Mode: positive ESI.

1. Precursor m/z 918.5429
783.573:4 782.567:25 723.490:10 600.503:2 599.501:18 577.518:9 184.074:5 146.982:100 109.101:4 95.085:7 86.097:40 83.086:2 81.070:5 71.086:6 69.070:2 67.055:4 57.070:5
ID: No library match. Formula: undetermined. Retention time: 764 s.

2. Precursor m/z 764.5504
764.547:4[C42H80NNaO7P+ (precursor)] 705.485:12[C39H71NaO7P+] 581.489:4 279.269:7[C19H35O+] 187.081:2 186.078:20 185.077:26 184.073:100 146.982:40[C2H5NaO4P+] 125.000:6 95.086:6[C7H11+] 87.100:2 86.096:34[C5H12N+] 83.086:2 81.070:7[C6H9+] 69.070:4 69.034:5[C4H5O+] 67.055:4[C5H7+]
ID: Best ion formula, uncertain: C42H80NNaO7P+. Class: Glycerophospholipids. Retention time: 521 s.

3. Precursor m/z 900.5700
832.581:9 691.120:5 689.048:5 667.193:5 649.519:33 450.442:4 341.305:10[C21H41O3+] 297.295:4 261.283:5 259.111:4[C19H15O+] 242.056:5[C8H14NNaO4P+] 195.804:5 146.982:100[C2H5NaO4P+] 140.977:4 109.102:6[C8H13+] 95.085:9[C7H11+] 94.988:4 86.096:58[C5H12N+] 83.085:6[C6H11+] 71.086:7[C5H11+] 67.054:6[C5H7+] 65.901:4 62.993:3 57.070:7[C4H9+]
ID: Best ion formula, uncertain: C49H84NNaO10P+. Another ion of the same compound would help confirm this. Retention time: 631 s.

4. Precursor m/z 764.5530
764.558:7[C42H80NNaO7P+ (precursor)] 706.482:3 705.481:15[C39H71NaO7P+] 581.492:3 279.268:8[C19H35O+] 187.081:5 186.077:25 185.077:32 184.073:100 146.982:55[C2H5NaO4P+] 135.117:3 125.000:6 121.101:4 109.101:4 95.085:8[C7H11+] 93.070:4[C7H9+] 87.100:5 86.096:40[C5H12N+] 83.086:3 81.070:7[C6H9+] 79.054:3 69.070:5[C5H9+] 69.034:6[C4H5O+] 67.055:6[C5H7+] 57.070:3
ID: Best ion formula, uncertain: C42H80NNaO7P+. Class: Glycerophospholipids. Retention time: 552 s.

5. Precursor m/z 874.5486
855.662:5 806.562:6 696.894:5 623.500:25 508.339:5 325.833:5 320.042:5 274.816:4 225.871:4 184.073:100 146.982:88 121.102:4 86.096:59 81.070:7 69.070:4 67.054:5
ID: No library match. Formula: undetermined. Retention time: 556 s.

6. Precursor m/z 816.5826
757.515:3 633.521:3 186.078:3 185.077:12 184.073:100 146.982:12[C2H5NaO4P+] 125.000:7 104.107:3 97.101:4 86.096:25[C5H12N+] 83.086:3 71.086:2 71.073:2 69.070:6[C5H9+] 60.081:3 57.070:3
ID: Best ion formula, uncertain: C46H84NNaO7P+. Another ion of the same compound would help confirm this. Retention time: 537 s.

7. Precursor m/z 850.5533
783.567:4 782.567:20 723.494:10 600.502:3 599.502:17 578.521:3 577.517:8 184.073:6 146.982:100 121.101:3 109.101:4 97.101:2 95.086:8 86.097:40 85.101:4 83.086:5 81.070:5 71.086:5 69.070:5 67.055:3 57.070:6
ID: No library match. Formula: undetermined. Retention time: 763 s.

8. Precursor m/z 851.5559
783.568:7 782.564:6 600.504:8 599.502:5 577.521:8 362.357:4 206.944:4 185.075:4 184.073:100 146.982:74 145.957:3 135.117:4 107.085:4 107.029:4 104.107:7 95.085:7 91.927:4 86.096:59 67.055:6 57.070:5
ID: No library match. Formula: undetermined. Retention time: 524 s.

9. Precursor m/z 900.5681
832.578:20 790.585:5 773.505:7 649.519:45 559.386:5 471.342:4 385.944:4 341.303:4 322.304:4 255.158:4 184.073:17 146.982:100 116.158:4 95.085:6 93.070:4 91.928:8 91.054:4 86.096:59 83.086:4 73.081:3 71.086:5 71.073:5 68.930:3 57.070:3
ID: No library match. Formula: undetermined. Retention time: 601 s.

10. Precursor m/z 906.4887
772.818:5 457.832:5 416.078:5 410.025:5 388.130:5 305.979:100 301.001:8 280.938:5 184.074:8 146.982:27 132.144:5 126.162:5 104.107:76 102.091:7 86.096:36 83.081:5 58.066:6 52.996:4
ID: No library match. Formula: undetermined. Retention time: 504 s.

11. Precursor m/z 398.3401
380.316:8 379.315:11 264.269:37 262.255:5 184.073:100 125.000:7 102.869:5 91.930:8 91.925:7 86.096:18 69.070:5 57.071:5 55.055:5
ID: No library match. Formula: undetermined. Retention time: 584 s.

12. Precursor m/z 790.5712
790.573:3[C44H82NNaO7P+ (precursor)] 731.499:8[C41H73NaO7P+] 607.505:6 186.078:5 185.077:16 184.073:100 146.982:20[C2H5NaO4P+] 125.000:5 87.100:2 86.096:31[C5H12N+] 85.101:7[C6H13+] 71.086:11[C5H11+] 71.073:2 60.081:3 57.070:12[C4H9+] 57.034:5[C3H5O+]
ID: Best ion formula, uncertain: C44H82NNaO7P+. Class: Glycerophospholipids. Retention time: 545 s.

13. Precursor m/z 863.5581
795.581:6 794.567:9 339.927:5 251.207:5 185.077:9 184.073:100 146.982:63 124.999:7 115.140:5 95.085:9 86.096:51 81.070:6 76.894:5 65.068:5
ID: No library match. Formula: undetermined. Retention time: 582 s.

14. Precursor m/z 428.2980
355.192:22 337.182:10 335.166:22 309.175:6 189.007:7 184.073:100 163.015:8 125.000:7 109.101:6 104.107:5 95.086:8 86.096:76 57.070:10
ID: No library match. Formula: undetermined. Retention time: 551 s.

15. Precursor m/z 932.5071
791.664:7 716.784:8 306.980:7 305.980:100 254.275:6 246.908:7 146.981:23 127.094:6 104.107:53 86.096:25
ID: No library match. Formula: undetermined. Retention time: 594 s.

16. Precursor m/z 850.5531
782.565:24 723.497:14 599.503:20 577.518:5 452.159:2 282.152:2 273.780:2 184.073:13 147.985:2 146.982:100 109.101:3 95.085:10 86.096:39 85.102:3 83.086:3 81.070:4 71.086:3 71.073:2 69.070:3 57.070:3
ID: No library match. Formula: undetermined. Retention time: 630 s.

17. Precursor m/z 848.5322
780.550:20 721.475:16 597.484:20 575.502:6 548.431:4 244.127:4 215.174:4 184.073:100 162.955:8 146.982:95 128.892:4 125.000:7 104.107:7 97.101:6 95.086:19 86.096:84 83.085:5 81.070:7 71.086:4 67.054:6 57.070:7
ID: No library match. Formula: undetermined. Retention time: 524 s.

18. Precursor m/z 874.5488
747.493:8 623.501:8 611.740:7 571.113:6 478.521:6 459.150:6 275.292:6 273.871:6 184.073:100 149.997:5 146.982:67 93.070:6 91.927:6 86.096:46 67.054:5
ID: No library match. Formula: undetermined. Retention time: 586 s.

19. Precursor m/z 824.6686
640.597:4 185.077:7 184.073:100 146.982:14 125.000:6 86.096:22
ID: Best ion formula, uncertain: C46H93N2NaO6P+. What was isolated is the M+1 isotope of that ion. Retention time: 585 s.

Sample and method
Instrument: Q Exactive
Method: Kinetex 1.3 um C18
Run type: blank
Study: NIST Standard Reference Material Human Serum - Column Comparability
